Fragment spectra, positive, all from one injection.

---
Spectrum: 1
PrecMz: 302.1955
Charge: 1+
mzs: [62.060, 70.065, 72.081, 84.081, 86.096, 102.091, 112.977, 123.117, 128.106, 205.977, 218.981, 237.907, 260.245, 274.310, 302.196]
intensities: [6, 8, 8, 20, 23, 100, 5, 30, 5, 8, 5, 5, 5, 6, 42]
ion: ["C2H8NO+", "C4H8N+", "C4H10N+", "C5H10N+", "C5H12N+", "C5H12NO+", null, "C9H15+", "C7H14NO+", null, null, null, null, null, "precursor"]
Interpretation: Tentatively CC1(C)CC(OC(=O)CCC(=O)O)CC(C)(C)N1CCO (C15H27NO5, [M+H]+). Confidence 0.61. RT = 0.6 min.
Chance of each structure for C15H27NO5 [M+H]+: CC1(C)CC(OC(=O)CCC(=O)O)CC(C)(C)N1CCO (61%); CC1(C)CC(O)CC(C)(C)N1CCOC(=O)CCC(=O)O (5%); CCON1C(C)(C)CC(OC(=O)CCC(=O)O)CC1(C)C (4%); CC(O)N1C(C)(C)CC(OC(=O)CCC(=O)O)CC1(C)C (3%); other (27%)

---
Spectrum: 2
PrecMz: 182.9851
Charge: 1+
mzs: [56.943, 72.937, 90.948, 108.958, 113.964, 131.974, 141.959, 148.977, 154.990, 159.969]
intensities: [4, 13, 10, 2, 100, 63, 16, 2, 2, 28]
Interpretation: Reads as inorganic or metal-containing ion. Confidence 0.80. RT = 0.6 min

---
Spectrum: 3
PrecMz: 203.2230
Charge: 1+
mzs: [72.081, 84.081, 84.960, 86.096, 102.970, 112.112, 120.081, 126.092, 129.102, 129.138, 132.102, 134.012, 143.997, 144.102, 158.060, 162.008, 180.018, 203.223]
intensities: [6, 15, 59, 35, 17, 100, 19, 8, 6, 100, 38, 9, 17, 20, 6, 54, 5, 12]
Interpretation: Ion formula C10H27N4+; adduct and structure open. Some main peaks are unassigned, so the spectrum may be mixed. RT = 0.7 min

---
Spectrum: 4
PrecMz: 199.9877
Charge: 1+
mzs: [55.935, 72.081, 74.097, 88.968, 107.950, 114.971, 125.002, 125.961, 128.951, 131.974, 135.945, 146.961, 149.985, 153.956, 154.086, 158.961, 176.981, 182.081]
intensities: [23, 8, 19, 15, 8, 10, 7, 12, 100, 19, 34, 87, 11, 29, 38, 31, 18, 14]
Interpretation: Reads as inorganic or metal-containing ion. Confidence 0.80. RT = 0.6 min

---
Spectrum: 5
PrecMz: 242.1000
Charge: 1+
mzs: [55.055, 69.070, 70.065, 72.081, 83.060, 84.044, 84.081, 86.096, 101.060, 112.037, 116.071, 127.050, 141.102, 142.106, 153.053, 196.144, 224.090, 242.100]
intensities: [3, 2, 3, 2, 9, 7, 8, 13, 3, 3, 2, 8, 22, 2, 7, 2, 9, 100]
ion: ["C4H7+", "C5H9+", "C4H8N+", "C4H10N+", null, "C4H6NO+", "C5H10N+", "C5H12N+", "C5H9O2+", "C3H7NNaO2+", "C5H10NO2+", null, null, null, "C6H10NaO3+", null, "C9H15NNaO4+", "precursor"]
Interpretation: Ion formula C9H17NNaO5+; adduct and structure open. Confidence 0.99. RT = 0.5 min

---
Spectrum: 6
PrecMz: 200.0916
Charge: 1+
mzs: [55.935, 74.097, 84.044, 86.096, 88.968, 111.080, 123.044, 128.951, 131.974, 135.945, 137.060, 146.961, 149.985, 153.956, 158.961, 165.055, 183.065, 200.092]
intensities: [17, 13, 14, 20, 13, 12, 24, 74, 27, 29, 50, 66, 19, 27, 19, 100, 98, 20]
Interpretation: Tentative composition C9H14NO4+. RT = 0.7 min

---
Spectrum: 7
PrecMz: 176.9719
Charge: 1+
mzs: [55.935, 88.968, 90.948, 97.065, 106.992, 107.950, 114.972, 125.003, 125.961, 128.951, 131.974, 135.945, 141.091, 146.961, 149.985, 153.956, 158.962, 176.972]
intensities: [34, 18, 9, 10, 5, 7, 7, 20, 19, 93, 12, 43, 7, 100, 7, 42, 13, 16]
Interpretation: Reads as inorganic or metal-containing ion. Confidence 0.80. RT = 0.6 min

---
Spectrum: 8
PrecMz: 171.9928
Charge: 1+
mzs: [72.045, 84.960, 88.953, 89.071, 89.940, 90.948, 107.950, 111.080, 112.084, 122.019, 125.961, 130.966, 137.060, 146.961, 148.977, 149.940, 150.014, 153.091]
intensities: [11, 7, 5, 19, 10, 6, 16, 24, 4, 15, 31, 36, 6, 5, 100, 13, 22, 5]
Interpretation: Reads as inorganic or metal-containing ion. Confidence 0.80. RT = 0.6 min

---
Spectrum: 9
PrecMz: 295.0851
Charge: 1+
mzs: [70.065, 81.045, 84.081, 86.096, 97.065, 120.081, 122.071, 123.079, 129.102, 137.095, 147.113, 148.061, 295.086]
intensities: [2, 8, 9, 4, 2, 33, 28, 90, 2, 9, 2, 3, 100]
ion: [null, "C4H5N2+", "C5H10N+", null, null, "C8H10N+", "C6H8N3+", "C6H9N3+•", null, "C7H11N3+•", null, null, "precursor"]
Interpretation: C12H15N4O3S+; most likely C12H14N4O3S as [M+H]+. No structure assigned. Confidence 0.72. RT = 0.5 min.
Chance of each structure for C12H14N4O3S [M+H]+: Cc1ncc(Cn2c(C)c(CC(=O)O)sc2=O)c(N)n1 (in silico) (13%); other (87%)

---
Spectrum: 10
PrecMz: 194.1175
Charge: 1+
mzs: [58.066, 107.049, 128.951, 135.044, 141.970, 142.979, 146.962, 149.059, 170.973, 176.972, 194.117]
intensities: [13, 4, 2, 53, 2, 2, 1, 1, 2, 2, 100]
ion: ["C3H8N+", "C7H7O+", null, "C8H7O2+", null, null, null, null, null, null, "precursor"]
Interpretation: Tentatively (4-carboxyphenyl)methyl-trimethylazanium, C[N+](C)(C)Cc1ccc(C(=O)O)cc1 (C11H16NO2, [M]+). Confidence 0.57. RT = 0.6 min.
Chance of each structure for C11H16NO2 [M]+: (4-carboxyphenyl)methyl-trimethylazanium, C[N+](C)(C)Cc1ccc(C(=O)O)cc1 (57%); (3-carboxyphenyl)methyl-trimethylazanium, C[N+](C)(C)Cc1cccc(C(=O)O)c1 (6%); other (37%)

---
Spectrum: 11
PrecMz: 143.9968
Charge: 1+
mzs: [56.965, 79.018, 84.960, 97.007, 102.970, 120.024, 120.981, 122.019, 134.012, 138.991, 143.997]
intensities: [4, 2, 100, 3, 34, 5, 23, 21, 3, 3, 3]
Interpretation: Reads as inorganic or metal-containing ion. Confidence 0.80. RT = 0.6 min

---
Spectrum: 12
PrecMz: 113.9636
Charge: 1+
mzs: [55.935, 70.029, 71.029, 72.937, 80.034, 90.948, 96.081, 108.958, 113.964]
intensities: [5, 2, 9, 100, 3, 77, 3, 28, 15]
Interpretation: Reads as iron adduct ion (FeC2H4NO+). Confidence 0.97. RT = 0.5 min

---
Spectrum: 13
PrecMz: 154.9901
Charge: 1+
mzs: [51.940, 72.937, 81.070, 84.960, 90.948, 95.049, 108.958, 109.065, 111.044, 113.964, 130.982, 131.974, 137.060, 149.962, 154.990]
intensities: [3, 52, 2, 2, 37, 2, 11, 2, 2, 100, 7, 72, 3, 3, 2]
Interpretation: Reads as inorganic or metal-containing ion. Confidence 0.80. RT = 0.6 min

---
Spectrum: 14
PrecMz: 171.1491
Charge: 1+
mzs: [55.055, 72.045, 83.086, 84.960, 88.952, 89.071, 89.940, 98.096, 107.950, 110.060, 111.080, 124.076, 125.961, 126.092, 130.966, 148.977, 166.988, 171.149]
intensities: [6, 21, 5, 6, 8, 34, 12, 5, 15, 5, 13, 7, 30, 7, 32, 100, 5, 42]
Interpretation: Tentative composition C9H19N2O+. Some main peaks are unassigned, so the spectrum may be mixed. RT = 0.7 min

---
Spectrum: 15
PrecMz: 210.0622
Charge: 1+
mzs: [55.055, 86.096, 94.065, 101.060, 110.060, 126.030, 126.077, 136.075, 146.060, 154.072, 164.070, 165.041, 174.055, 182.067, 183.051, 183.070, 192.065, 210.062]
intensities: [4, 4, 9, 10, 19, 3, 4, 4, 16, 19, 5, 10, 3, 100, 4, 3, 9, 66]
ion: [null, null, null, null, null, null, null, null, null, "C5H8N5O+", null, "C6H5N4O2+", null, "C6H8N5O2+", "C6H7N4O3+", null, null, "precursor"]
Interpretation: Tentative composition C7H8N5O3+. Another ion of the same compound would help confirm this. Confidence 0.62. RT = 0.5 min

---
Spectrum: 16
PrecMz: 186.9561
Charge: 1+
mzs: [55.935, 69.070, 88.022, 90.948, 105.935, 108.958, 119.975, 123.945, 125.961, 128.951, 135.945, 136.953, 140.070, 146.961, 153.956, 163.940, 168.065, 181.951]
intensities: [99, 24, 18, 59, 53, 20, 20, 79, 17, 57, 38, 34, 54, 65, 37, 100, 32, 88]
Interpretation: Reads as inorganic or metal-containing ion. Confidence 0.80. RT = 0.6 min

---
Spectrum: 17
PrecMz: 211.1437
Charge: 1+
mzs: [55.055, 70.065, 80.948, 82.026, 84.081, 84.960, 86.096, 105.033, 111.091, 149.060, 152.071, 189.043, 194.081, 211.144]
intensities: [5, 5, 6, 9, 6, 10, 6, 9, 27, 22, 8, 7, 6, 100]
ion: ["C4H7+", "C4H8N+", null, null, "C5H10N+", null, "C5H12N+", "C7H5O+", "C6H11N2+", null, "C8H10NO2+", null, null, "precursor"]
Interpretation: C11H19N2O2+; most likely C11H18N2O2 as [M+H]+. No structure assigned. Confidence 0.83. RT = 0.7 min

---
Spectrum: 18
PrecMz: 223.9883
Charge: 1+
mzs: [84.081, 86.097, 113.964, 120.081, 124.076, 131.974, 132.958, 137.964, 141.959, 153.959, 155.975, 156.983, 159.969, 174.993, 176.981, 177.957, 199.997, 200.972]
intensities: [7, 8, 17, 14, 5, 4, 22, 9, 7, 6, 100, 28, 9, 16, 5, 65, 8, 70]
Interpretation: Reads as inorganic or metal-containing ion. Confidence 0.80. RT = 0.6 min

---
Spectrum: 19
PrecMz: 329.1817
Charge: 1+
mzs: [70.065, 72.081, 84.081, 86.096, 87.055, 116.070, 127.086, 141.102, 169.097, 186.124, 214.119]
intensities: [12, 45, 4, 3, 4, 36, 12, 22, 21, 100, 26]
ion: ["C4H8N+", "C4H10N+", null, null, null, "C5H10NO2+", "C6H11N2O+", "C7H13N2O+", "C8H13N2O2+", "C8H16N3O2+", "C9H16N3O3+"]
Interpretation: [M+H]+ of C14H24N4O5; a weak lead is Asn-Val-Pro, CC(C)C(NC(=O)C(N)CC(N)=O)C(=O)N1CCCC1C(=O)O or something close to it. Likely class: Carboxylic acids and derivatives. Confidence 0.62. RT = 0.5 min.
Chance of each structure for C14H24N4O5 [M+H]+: Asn-Val-Pro, CC(C)C(NC(=O)C(N)CC(N)=O)C(=O)N1CCCC1C(=O)O (62%); other (38%)

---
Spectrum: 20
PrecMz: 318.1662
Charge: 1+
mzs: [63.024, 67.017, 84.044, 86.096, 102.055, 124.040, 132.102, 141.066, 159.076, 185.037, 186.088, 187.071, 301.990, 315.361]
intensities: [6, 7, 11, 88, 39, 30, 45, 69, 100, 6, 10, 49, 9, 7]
ion: ["C5H3+", "C4H3O+", "C4H6NO+", "C5H12N+", "C4H8NO2+", "C6H6NO2+", "C6H14NO2+", "C6H9N2O2+", "C6H11N2O3+", null, "C7H12N3O3+", "C7H11N2O4+", null, null]
Interpretation: [M+H]+ of C13H23N3O6; a weak lead is Gly-Glu-Leu, CC(C)CC(NC(=O)C(CCC(=O)O)NC(=O)CN)C(=O)O or something close to it. Likely class: Carboxylic acids and derivatives. Confidence 0.51. RT = 0.6 min.
Chance of each structure for C13H23N3O6 [M+H]+: Gly-Glu-Leu, CC(C)CC(NC(=O)C(CCC(=O)O)NC(=O)CN)C(=O)O (33%); Gly-Glu-Ile, CCC(C)C(NC(=O)C(CCC(=O)O)NC(=O)CN)C(=O)O (9%); other (58%)

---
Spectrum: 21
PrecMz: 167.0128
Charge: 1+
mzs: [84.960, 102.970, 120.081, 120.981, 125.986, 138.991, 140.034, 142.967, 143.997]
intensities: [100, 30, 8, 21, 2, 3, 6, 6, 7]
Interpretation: Reads as calcium adduct ion (CaC5H7N2O2+). Confidence 0.86. RT = 0.6 min

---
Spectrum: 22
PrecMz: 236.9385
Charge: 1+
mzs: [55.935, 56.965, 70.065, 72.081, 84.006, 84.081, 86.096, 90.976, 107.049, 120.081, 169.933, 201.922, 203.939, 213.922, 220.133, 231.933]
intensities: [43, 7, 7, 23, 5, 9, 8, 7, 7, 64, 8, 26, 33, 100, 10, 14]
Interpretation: Reads as inorganic or metal-containing ion. Confidence 0.80. RT = 0.6 min

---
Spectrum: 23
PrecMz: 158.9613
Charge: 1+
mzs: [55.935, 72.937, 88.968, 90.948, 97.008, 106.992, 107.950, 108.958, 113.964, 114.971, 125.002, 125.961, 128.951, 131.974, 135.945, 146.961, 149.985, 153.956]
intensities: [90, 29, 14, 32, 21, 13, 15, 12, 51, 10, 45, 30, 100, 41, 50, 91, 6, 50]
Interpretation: Reads as inorganic or metal-containing ion. Confidence 0.80. RT = 0.6 min

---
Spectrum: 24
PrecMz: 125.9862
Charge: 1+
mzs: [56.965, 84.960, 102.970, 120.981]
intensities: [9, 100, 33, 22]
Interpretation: Reads as calcium adduct ion (CaC3H4NO2+). Confidence 0.65. RT = 0.6 min

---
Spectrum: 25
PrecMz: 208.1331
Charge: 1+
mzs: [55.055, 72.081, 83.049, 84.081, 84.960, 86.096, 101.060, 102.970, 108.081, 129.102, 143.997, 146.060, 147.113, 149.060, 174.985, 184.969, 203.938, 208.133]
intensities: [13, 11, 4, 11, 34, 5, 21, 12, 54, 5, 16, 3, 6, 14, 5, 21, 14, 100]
ion: ["C4H7+", "C4H10N+", "C5H7O+", "C5H10N+", null, "C5H12N+", "C5H9O2+", null, "C7H10N+", null, null, "C9H8NO+", null, "C9H9O2+", null, null, null, "precursor"]
Interpretation: Tentative composition C12H18NO2+. Confidence 0.76. RT = 0.6 min

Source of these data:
Organism or sample type: Rattus norvegicus
Mass spectrometer: maXis
Sample: method: C18 reverse-phase LC-MS/MS, positive polarity; material: feces
Title: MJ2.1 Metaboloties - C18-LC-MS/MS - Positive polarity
Tags: MJ2.1 metabolites
